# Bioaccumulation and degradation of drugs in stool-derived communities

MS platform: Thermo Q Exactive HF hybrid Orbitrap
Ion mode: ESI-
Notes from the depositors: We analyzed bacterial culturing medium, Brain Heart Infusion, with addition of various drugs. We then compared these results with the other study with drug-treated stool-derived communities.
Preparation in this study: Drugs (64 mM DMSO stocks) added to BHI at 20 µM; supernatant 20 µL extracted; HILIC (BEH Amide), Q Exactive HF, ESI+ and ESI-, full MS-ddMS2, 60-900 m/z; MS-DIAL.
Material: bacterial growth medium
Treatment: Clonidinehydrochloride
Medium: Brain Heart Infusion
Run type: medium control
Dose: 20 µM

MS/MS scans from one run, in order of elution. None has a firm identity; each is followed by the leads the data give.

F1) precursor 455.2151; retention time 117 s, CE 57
{"mz": [82.0289, 84.0093, 116.9771, 122.0894, 171.0163, 183.1136, 220.8708, 227.0801, 227.1038], "h": [7, 8, 7, 7, 7, 33, 7, 7, 100], "assignment": ["C4H4NO-", "C3H2NO2-", "", "", "", "C9H15N2O2-", "", "C13H11N2O2-", ""]}
Which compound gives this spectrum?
Tentative composition C20H31N4O8-.

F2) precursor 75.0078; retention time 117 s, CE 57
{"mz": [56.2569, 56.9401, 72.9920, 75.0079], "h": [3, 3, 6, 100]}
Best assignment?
The ion is C2H3O3-. A better scan would help confirm this.

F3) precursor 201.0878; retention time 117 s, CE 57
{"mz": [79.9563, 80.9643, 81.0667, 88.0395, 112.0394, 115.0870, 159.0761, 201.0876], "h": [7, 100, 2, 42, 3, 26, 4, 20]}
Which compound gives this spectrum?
The ion is C8H13N2O4-. The spectrum may be mixed.
